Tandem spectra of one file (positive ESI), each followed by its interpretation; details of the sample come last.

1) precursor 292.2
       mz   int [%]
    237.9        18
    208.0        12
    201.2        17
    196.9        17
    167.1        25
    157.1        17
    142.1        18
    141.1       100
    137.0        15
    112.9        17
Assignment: Best ion formula, uncertain: C21H26N+. Elutes at 64 s.

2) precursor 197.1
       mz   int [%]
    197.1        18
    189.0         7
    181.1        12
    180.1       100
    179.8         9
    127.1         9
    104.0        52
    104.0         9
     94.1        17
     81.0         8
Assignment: Likely N'-phenylbenzenecarboximidamide, NC(=Nc1ccccc1)c1ccccc1 (C13H12N2, [M+H]+). Elutes at 175 s.

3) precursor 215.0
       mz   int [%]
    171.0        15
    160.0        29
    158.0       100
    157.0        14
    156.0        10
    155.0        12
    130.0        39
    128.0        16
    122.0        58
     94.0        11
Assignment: [M+H]+ of C7H7ClN4O2; best candidate, uncertain: 8-chlorotheophylline, Cn1c(=O)c2[nH]c(Cl)nc2n(C)c1=O. Likely class: Imidazopyrimidines. Elutes at 185 s.
Ranked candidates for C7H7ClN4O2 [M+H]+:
8-chlorotheophylline, Cn1c(=O)c2[nH]c(Cl)nc2n(C)c1=O 65%
none of these 35%

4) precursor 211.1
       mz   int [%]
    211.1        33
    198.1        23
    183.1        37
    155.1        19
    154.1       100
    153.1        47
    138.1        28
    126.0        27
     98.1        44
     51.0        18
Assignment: [M+H]+ of C11H18N2O2; a weak lead is Cyclo(proline-leucine), CC(C)CC1NC(=O)C2CCCN2C1=O or something close to it. Elutes at 190 s.

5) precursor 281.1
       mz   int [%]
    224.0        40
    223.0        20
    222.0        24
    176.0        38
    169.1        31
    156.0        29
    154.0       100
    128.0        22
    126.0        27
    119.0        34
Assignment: Likely 4-[(3-chlorophenyl)carbamoyloxy]but-2-ynyl-trimethylazanium, C[N+](C)(C)CC#CCOC(=O)Nc1cccc(Cl)c1 or a close isomer (C14H18ClN2O2, [M]+). Elutes at 191 s.

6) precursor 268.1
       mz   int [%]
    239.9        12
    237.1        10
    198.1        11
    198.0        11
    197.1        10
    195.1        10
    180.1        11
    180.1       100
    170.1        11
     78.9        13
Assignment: Best ion formula, uncertain: C16H18N3O+. May be an in-source fragment. Elutes at 212 s.

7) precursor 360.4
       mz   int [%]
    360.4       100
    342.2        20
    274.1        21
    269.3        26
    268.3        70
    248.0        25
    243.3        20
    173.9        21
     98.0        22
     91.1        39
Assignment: [M]+ of C25H46N; a weak lead is Cetalkonium, CCCCCCCCCCCCCCCC[N+](C)(C)Cc1ccccc1 or something close to it. Elutes at 377 s.

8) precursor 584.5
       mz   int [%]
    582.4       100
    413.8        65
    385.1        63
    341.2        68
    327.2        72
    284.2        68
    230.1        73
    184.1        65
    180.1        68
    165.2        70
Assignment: Best ion formula, uncertain: C34H64NO6+. What was isolated is the M+2 isotope of that ion. Elutes at 413 s.

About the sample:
Instrument: maXis
Extract: methanol
Run type: standard
Dose: 10 µM
Dataset: NIH Pharmacologically Active Library
Accession: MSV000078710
